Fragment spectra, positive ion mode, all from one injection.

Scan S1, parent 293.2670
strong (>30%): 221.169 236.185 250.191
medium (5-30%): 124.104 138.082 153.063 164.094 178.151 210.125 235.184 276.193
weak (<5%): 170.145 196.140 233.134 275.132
Ion formula C17H33N4+; adduct and structure open. This scan alone may not settle the call. Much of the strong signal is not assigned to this ion. RT = 5045 s

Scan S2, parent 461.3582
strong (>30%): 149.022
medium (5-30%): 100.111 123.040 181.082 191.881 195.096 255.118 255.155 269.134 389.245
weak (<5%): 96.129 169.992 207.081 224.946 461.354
C29H49O4+; most likely C29H48O4 as [M+H]+. No structure assigned. Class: Benzene and substituted derivatives. RT = 5046 s.
Possible structures for C29H48O4 [M+H]+ (probability): 1-O-decyl 2-O-undecyl benzene-1,2-dicarboxylate, CCCCCCCCCCCOC(=O)c1ccccc1C(=O)OCCCCCCCCCC (20%); 2-henicosoxycarbonylbenzoic acid, CCCCCCCCCCCCCCCCCCCCCOC(=O)c1ccccc1C(=O)O (7%); none of these (73%)
Assigned peaks: 149.022 C8H5O3+; 461.354 precursor

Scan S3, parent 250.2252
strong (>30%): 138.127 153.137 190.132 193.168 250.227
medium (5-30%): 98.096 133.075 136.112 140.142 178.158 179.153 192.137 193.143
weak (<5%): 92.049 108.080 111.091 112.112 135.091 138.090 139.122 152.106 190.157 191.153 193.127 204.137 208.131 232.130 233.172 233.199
Fragments with one fitting formula: 153.137 C9H17N2+, 140.142 C9H18N+, 138.127 C9H16N+, 98.096 C6H12N+. RT = 5049 s

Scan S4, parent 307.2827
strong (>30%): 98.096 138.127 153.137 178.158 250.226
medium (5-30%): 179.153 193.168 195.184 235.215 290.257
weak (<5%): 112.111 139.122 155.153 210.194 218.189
[M+H]+ of C18H34N4; a weak lead is CCC1CC(=NN=C2CC(C)(C)NC(C)(C)C2)CC(C)(C)N1 or something close to it. RT = 5060 s.
Possible structures for C18H34N4 [M+H]+ (probability): CC1(C)CC(=NN=C2CC(C)(C)NC(C)(C)C2)CC(C)(C)N1 (22%); CCC1CC(=NN=C2CC(C)(C)NC(C)(C)C2)CC(C)(C)N1 (9%); none of these (69%)
Assigned peaks: 98.096 C6H12N+; 138.127 C9H16N+ (loss of C9H19N3); 139.122 C8H15N2+ (loss of C10H20N2); 153.137 C9H17N2+ (loss of C9H18N2); 178.158 C12H20N+ (loss of C6H15N3); 179.153 C11H19N2+ (loss of C7H16N2); 193.168 C12H21N2+ (loss of C6H14N2); 195.184 C12H23N2+ (loss of C6H12N2); 218.189 C15H24N+ (loss of C3H11N3); 235.215 C15H27N2+ (loss of C3H8N2); 250.226 C15H28N3+ (loss of C3H7N); 290.257 C18H32N3+ (loss of NH3)

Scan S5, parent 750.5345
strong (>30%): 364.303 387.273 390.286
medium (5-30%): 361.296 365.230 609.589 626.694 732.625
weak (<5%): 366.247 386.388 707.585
Best ion formula, uncertain: C43H77NO7P+. This scan alone may not settle the call. RT = 5070 s

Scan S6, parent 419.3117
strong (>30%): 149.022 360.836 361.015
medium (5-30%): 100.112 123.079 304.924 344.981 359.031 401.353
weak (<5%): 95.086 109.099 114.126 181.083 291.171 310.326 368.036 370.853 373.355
[M+H]+ of C26H42O4; a weak lead is Diisononyl phthalate, CC(C)CCCCCCOC(=O)c1ccccc1C(=O)OCCCCCCC(C)C or something close to it. RT = 5092 s.
Possible structures for C26H42O4 [M+H]+ (probability): Diisononyl phthalate, CC(C)CCCCCCOC(=O)c1ccccc1C(=O)OCCCCCCC(C)C (24%); none of these (76%)
Assigned peaks: 123.079 C8H11O+; 149.022 C8H5O3+

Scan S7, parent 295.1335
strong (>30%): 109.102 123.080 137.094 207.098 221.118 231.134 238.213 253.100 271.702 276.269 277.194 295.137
Likely siloxane background ion. This scan alone may not settle the call. RT = 5096 s

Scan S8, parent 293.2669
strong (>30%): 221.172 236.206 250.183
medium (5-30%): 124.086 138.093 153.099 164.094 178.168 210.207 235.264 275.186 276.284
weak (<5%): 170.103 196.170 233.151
Ion formula C17H33N4+; adduct and structure open. This scan alone may not settle the call. Much of the strong signal is not assigned to this ion. RT = 5110 s

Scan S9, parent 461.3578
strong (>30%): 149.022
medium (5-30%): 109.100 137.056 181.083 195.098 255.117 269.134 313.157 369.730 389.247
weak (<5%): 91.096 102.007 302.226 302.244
C29H49O4+; most likely C29H48O4 as [M+H]+. No structure assigned. RT = 5111 s.
Possible structures for C29H48O4 [M+H]+ (probability): 1-O-decyl 2-O-undecyl benzene-1,2-dicarboxylate, CCCCCCCCCCCOC(=O)c1ccccc1C(=O)OCCCCCCCCCC (20%); 2-henicosoxycarbonylbenzoic acid, CCCCCCCCCCCCCCCCCCCCCOC(=O)c1ccccc1C(=O)O (7%); none of these (73%)
Assigned peaks: 109.100 C8H13+; 149.022 C8H5O3+

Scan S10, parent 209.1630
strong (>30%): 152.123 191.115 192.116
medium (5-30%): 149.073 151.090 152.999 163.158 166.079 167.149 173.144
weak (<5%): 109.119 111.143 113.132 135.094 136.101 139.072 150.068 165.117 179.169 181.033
Ion formula C12H21N2O+; adduct and structure open. This scan alone may not settle the call. Much of the strong signal is not assigned to this ion. RT = 5118 s

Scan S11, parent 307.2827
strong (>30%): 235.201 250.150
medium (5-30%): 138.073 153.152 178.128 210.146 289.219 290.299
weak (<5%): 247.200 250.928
Ion formula C18H35N4+; adduct and structure open. This scan alone may not settle the call. Much of the strong signal is not assigned to this ion. RT = 5125 s

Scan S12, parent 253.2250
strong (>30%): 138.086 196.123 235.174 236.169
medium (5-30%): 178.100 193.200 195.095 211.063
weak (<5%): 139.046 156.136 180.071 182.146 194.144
Ion formula C15H29N2O+; adduct and structure open. This scan alone may not settle the call. Much of the strong signal is not assigned to this ion. RT = 5134 s

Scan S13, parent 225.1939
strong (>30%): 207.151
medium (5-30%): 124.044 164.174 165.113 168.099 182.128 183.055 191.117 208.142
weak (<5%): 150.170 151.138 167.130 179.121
Ion formula C13H25N2O+; adduct and structure open. This scan alone may not settle the call. Much of the strong signal is not assigned to this ion. RT = 5147 s

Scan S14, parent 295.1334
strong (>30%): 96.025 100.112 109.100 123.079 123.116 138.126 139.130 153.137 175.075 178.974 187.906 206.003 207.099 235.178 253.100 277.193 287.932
Likely siloxane background ion. This scan alone may not settle the call. RT = 5158 s

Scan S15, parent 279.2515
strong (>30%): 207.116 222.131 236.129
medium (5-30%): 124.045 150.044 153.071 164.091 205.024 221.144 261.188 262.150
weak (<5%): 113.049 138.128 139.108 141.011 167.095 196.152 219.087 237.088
Best ion formula, uncertain: C16H31N4+. This scan alone may not settle the call. Much of the strong signal is not assigned to this ion. RT = 5160 s

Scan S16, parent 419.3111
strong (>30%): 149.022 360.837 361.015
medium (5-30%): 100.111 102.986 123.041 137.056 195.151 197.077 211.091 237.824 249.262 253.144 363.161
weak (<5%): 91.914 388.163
[M+H]+ of C26H42O4; a weak lead is Diisononyl phthalate, CC(C)CCCCCCOC(=O)c1ccccc1C(=O)OCCCCCCC(C)C or something close to it. RT = 5162 s.
Possible structures for C26H42O4 [M+H]+ (probability): Diisononyl phthalate, CC(C)CCCCCCOC(=O)c1ccccc1C(=O)OCCCCCCC(C)C (24%); none of these (76%)
Assigned peaks: 149.022 C8H5O3+

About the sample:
Sample origin: Mus musculus
Material: lung
Strain: C57BL/6J
Method: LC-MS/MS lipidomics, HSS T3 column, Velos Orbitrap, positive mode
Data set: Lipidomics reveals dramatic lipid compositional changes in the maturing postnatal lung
